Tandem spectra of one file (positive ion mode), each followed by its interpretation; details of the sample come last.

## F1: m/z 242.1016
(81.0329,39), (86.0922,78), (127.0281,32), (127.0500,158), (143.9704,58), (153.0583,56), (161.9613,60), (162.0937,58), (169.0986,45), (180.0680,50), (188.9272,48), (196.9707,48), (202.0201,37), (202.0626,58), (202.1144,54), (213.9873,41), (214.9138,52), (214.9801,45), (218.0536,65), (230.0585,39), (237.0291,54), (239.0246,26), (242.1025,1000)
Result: The ion is C9H17NNaO5+. Another ion of the same compound would help confirm this. RT 90 s.

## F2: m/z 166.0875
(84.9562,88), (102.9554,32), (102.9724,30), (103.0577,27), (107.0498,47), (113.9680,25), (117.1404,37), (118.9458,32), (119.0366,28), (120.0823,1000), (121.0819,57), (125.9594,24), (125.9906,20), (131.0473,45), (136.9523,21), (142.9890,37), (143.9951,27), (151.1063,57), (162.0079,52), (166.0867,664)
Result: The ion is C9H12NO2+. This scan alone may not settle the call. Estimated probability 0.92. RT 65 s.
Ranked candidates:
  24% Cinnamic acid, O=C(O)C=Cc1ccccc1 as [M+NH4]+
  9% Phenylalanine, NC(Cc1ccccc1)C(=O)O as [M+H]+
  67% not listed

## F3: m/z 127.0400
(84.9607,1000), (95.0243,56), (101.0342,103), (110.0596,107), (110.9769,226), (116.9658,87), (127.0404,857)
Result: Best ion formula, uncertain: C6H7O3+. This scan alone may not settle the call. Much of the strong signal is not assigned to this ion. RT 37 s.

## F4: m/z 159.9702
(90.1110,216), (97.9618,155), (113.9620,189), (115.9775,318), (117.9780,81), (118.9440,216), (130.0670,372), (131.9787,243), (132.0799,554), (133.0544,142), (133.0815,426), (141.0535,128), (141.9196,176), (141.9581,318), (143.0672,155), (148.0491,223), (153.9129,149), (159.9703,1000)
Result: Reads as inorganic or metal-containing ion. This scan alone may not settle the call. Estimated probability 0.68. RT 96 s.

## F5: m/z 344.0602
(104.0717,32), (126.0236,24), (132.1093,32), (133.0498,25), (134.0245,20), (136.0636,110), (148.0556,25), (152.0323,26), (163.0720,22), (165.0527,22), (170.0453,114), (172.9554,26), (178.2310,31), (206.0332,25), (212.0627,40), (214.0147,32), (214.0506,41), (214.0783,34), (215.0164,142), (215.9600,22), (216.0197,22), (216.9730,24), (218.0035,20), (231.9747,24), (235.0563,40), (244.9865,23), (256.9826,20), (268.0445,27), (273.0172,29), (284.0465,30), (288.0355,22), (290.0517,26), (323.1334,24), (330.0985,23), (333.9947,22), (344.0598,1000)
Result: The ion is C11H15NNaO10+. Another ion of the same compound would help confirm this. RT 25 s.

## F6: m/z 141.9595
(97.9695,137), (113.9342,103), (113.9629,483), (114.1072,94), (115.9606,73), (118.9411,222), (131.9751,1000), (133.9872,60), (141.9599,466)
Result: Reads as inorganic or metal-containing ion. Estimated probability 0.80. RT 42 s.

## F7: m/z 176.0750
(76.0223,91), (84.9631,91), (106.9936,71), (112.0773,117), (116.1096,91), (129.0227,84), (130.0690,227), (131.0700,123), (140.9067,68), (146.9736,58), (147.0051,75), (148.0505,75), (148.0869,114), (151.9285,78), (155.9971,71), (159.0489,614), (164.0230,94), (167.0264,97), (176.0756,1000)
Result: The ion is C7H14NO2S+. This scan alone may not settle the call. RT 93 s.

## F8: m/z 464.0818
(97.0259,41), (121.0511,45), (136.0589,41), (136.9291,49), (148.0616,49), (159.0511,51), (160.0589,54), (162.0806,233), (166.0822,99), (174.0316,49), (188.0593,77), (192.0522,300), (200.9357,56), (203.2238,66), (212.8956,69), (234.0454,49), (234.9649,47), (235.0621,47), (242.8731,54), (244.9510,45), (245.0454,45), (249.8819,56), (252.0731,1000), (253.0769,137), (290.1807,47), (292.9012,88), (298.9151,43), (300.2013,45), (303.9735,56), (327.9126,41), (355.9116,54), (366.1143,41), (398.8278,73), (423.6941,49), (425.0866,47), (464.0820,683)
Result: Peaks explained: 166.0822 C4H12N3O4+, 159.0511 C4H7N4O3+. Tentatively N(6)-(1,2-dicarboxyethyl)-AMP, O=C(O)CC(Nc1ncnc2c1ncn2C1OC(COP(=O)(O)O)C(O)C1O)C(=O)O (C14H18N5O11P, [M+H]+). Likely class: Purine nucleotides. Estimated probability 0.60. RT 40 s.
Ranked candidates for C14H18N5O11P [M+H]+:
  60% N(6)-(1,2-dicarboxyethyl)-AMP, O=C(O)CC(Nc1ncnc2c1ncn2C1OC(COP(=O)(O)O)C(O)C1O)C(=O)O
  40% not listed

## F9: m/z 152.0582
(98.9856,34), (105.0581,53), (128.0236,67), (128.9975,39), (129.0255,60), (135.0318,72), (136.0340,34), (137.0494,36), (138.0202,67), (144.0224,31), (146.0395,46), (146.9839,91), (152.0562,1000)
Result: Best ion formula, uncertain: C5H6N5O+. This scan alone may not settle the call. RT 32 s.

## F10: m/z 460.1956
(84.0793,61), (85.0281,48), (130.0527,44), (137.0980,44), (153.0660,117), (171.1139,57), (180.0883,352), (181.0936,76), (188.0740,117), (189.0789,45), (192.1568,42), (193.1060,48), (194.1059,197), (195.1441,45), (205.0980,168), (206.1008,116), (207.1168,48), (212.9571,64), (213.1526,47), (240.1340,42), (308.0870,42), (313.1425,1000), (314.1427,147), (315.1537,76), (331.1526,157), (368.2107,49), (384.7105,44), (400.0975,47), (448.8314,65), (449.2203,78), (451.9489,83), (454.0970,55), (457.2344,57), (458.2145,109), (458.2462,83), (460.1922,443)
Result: Main product ions: 331.1526 C15H19N6O3+, 205.0980 C11H13N2O2+. Tentatively 5-methyltetrahydrofolic acid, CN1c2c(nc(N)[nH]c2=O)NCC1CNc1ccc(C(=O)NC(CCC(=O)O)C(=O)O)cc1 (C20H25N7O6, [M+H]+). Likely class: Carboxylic acids and derivatives. Estimated probability 0.58. RT 98 s.
Ranked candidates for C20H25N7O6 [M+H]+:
  58% 5-methyltetrahydrofolic acid, CN1c2c(nc(N)[nH]c2=O)NCC1CNc1ccc(C(=O)NC(CCC(=O)O)C(=O)O)cc1
  11% Nc1nc2c(c(=O)[nH]1)NC(CCNc1ccc(C(=O)NC(CCC(=O)O)C(=O)O)cc1)CN2
  31% not listed

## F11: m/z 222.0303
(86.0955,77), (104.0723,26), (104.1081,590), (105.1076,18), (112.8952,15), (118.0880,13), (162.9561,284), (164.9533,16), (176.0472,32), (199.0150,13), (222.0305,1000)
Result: Fragments: 162.9561 C2H5KO4P+, 104.1081 C5H14NO+. Likely Phosphocholine, C[N+](C)(C)CCOP(=O)([O-])O (C5H14NO4P, [M+K]+). Likely class: Organic phosphoric acids and derivatives. Estimated probability 0.78. RT 17 s.
Ranked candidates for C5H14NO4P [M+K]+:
  78% Phosphocholine, C[N+](C)(C)CCOP(=O)([O-])O
  22% not listed

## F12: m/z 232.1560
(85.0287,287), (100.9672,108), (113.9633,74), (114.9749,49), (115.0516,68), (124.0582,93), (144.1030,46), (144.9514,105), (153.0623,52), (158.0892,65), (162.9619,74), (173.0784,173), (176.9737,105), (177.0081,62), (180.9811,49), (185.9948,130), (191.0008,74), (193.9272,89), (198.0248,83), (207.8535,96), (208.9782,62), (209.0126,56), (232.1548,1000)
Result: Best ion formula, uncertain: C11H22NO4+. This scan alone may not settle the call. RT 31 s.

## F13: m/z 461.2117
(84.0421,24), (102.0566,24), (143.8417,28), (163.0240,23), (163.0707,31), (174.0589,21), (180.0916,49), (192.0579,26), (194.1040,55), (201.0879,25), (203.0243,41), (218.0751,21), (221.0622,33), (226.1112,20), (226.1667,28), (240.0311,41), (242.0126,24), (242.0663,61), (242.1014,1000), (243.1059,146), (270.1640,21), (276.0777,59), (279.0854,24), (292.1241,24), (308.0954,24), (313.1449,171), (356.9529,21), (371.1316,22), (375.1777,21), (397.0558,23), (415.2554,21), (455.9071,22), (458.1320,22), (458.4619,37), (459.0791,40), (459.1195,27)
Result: Best ion formula, uncertain: C18H34N2NaO10+. Another ion of the same compound would help confirm this. Estimated probability 0.61. RT 94 s.

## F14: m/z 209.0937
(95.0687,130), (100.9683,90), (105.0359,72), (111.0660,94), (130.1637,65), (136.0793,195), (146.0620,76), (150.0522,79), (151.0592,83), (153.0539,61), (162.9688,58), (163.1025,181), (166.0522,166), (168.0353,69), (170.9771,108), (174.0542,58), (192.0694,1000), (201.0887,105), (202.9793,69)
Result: Ion C10H13N2O3+, likely [M+H]+ of C10H12N2O3; structure open. RT 36 s.

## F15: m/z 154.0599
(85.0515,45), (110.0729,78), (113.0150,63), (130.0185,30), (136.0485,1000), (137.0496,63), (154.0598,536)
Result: Likely Creatine, CN(CC(=O)O)C(=N)N (C4H9N3O2, [M+Na]+). Likely class: Carboxylic acids and derivatives. Another ion of the same compound would help confirm this. Estimated probability 0.84. RT 18 s.

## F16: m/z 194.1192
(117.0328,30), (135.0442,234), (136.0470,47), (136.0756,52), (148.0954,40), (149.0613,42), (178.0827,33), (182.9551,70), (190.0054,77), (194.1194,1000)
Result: Best ion formula, uncertain: C11H16NO2+. This scan alone may not settle the call. Estimated probability 0.88. RT 93 s.
Ranked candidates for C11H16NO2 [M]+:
  12% (4-carboxyphenyl)methyl-trimethylazanium, C[N+](C)(C)Cc1ccc(C(=O)O)cc1
  6% C[N+](C)(C)CC(=O)c1ccc(O)cc1 (in silico)
  82% not listed

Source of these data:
Sample origin: Mus musculus
Acquired on: Bruker impact HD (Q-TOF)
This injection: material: fetal brain; time: embryonic day 17.5
Title: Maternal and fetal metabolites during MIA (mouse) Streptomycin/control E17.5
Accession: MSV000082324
